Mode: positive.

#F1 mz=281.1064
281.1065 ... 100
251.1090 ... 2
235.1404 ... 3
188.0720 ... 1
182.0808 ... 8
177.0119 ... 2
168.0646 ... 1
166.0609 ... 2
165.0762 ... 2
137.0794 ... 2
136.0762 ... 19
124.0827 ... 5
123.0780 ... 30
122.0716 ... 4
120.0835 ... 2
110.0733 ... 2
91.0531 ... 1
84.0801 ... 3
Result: Ion formula probably C12H17N4O2S+. Another ion of the same compound would help confirm this. Elutes at 0.6 min.

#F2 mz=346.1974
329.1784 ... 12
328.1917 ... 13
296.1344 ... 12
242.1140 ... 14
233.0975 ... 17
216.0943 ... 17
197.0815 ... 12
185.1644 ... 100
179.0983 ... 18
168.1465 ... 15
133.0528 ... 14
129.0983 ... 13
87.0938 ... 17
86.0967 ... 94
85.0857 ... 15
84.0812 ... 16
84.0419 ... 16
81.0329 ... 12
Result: Composition C15H28N3O6+; not identified further. A better scan would help confirm this. Elutes at 0.7 min.

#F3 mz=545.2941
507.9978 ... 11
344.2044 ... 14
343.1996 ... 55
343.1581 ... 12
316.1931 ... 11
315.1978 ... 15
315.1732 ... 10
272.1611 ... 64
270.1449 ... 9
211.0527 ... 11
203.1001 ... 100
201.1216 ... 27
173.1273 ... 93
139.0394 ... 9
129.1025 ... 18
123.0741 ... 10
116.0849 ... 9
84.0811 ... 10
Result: Fragments with one fitting formula: 139.0394 C7H7O3+, 129.1025 C6H13N2O+, 84.0811 C5H10N+. No confident formula. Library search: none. Elutes at 0.8 min.

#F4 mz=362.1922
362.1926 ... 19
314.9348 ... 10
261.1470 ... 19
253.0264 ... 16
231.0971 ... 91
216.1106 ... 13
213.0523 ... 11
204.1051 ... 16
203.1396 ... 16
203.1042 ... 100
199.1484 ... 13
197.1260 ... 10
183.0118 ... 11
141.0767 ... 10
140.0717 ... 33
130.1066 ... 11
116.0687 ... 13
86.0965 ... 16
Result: Fragments with one fitting formula: 86.0965 C5H12N+. Possible markers: 86.0965 (leucine or isoleucine immonium). No confident formula. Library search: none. Elutes at 1.1 min.

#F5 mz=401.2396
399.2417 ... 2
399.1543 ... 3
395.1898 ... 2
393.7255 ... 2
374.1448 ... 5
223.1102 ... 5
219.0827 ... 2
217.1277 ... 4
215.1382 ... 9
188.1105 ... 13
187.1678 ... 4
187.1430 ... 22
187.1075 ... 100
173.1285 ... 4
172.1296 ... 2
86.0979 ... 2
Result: C18H33N4O6+; most likely C18H32N4O6 as [M+H]+. No structure assigned. (p = 0.80). Elutes at 1.4 min.
Peak assignments: 215.1382 C10H19N2O3+; 187.1075 C8H15N2O3+; 173.1285 C8H17N2O2+
Possible structures for C18H32N4O6 [M+H]+ (probability): CCC(C)C(NC(=O)C(N)C(C)O)C(=O)N1CCCC1C(=O)NC(C)C(=O)O (in silico) (0.05); CC(C)CC(NC(=O)C(N)C(C)O)C(=O)N1CCCC1C(=O)NC(C)C(=O)O (in silico) (0.04); COC(=O)CNC(=O)C1CCCN1C(=O)C(CC(C)C)NC(=O)C(N)C(C)O (in silico) (0.03); something else (0.88)

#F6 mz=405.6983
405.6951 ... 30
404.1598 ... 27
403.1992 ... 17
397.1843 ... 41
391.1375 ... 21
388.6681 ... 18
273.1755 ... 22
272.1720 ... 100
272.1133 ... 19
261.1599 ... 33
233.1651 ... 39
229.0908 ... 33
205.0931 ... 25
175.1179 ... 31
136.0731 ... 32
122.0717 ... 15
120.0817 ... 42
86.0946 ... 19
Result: Fragments with one fitting formula: 122.0717 C6H8N3+. No confident formula. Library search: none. Elutes at 2.3 min.

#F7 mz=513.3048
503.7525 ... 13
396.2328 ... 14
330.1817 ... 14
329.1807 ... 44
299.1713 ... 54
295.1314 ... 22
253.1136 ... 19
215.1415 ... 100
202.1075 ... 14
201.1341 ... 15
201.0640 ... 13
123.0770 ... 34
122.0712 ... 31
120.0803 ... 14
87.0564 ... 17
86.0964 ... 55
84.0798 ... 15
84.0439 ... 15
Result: Fragments with one fitting formula: 122.0712 C6H8N3+, 120.0803 C8H10N+, 86.0964 C5H12N+, 84.0439 C4H6NO+. Possible markers: 86.0964 (leucine or isoleucine immonium). No confident formula. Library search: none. Elutes at 2.3 min.

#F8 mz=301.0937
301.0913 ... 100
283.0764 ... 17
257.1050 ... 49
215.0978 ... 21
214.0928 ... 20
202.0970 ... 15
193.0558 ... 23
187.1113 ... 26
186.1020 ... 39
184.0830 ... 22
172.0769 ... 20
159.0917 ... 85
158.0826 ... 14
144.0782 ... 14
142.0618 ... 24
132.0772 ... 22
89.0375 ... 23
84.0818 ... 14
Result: Mass differences fit CO2 to 257.1050. Fragments with one fitting formula: 159.0917 C10H11N2+. Possible markers: 159.0917 (tryptophan immonium). No confident formula. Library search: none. Elutes at 2.4 min.

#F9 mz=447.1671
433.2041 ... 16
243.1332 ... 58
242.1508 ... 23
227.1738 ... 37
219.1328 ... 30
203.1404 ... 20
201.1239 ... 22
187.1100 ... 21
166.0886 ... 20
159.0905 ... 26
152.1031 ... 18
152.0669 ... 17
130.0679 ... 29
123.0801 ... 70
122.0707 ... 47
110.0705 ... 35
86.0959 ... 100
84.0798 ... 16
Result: Fragments with one fitting formula: 123.0801 C8H11O+, 86.0959 C5H12N+. Possible markers: 86.0959 (leucine or isoleucine immonium). No confident formula. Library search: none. Elutes at 2.4 min.

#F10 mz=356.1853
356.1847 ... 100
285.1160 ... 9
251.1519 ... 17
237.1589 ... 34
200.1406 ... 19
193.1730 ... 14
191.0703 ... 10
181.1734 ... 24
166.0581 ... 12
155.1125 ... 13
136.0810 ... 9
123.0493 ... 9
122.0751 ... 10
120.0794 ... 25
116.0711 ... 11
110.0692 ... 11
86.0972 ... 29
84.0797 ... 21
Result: Ion formula probably C21H26NO4+. Elutes at 2.4 min.

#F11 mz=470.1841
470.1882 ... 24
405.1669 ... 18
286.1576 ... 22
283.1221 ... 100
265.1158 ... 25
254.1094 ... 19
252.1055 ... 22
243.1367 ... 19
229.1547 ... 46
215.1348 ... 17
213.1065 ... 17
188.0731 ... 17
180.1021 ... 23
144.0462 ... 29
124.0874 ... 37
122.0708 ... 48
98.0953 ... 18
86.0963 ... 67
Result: Fragments with one fitting formula: 124.0874 C6H10N3+, 122.0708 C6H8N3+, 86.0963 C5H12N+. Possible markers: 86.0963 (leucine or isoleucine immonium). No confident formula. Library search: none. Elutes at 2.6 min.

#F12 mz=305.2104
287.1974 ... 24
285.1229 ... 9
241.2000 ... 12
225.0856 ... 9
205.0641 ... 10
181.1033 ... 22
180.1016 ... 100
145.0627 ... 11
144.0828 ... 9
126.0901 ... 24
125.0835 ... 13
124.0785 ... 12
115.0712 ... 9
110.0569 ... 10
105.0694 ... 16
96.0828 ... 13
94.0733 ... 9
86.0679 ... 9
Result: Fragments with one fitting formula: 105.0694 C8H9+. No confident formula. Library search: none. Elutes at 2.8 min.

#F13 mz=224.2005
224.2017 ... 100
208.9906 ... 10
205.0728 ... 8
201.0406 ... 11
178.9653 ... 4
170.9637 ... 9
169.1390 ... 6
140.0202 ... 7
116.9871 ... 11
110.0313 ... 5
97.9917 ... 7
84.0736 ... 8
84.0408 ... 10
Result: Composition C14H26NO+; not identified further. A better scan would help confirm this. Elutes at 4.5 min.

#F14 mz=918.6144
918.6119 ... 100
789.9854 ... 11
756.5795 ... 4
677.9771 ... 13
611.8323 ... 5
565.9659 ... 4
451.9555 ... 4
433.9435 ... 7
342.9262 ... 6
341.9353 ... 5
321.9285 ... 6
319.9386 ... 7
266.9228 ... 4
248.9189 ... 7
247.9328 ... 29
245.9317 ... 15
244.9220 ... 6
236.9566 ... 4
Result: Ion formula probably C46H89NNaO15+. Another ion of the same compound would help confirm this. Elutes at 7.6 min.

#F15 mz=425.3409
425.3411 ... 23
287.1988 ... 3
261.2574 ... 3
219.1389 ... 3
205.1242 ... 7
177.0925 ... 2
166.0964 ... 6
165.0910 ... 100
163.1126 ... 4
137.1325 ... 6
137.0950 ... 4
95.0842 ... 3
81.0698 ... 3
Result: C29H45O2+; most likely C29H44O2 as [M+H]+. No structure assigned. Class: Prenol lipids. (p = 0.89). Elutes at 8.7 min.
Peak assignments: 425.3411 precursor; 165.0910 C10H13O2+; 137.1325 C10H17+
Possible structures for C29H44O2 [M+H]+ (probability): alpha-Tocotrienol, CC(C)=CCCC(C)=CCCC(C)=CCCC1(C)CCc2c(C)c(O)c(C)c(C)c2O1 (0.48); C=C(CCC=C(C)CCC=C(C)CCC=C(C)C)CCc1c(C)c(O)c(C)c(C)c1O (0.10); C=CC(=C(C)CCC=C(C)CCCC(C)C)C1(C)CCc2c(C)c(O)c(C)c(C)c2O1 (0.04); something else (0.38)

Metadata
Organism: Homo sapiens
Acquired on: maXis
Sample metadata: method: reverse phase C18, ESI positive, maXis II; clinical group: healthy; material: feces; extract: methanol-water (1:1)
Data set: twin study
Keywords: fecal, NAFLD, twins
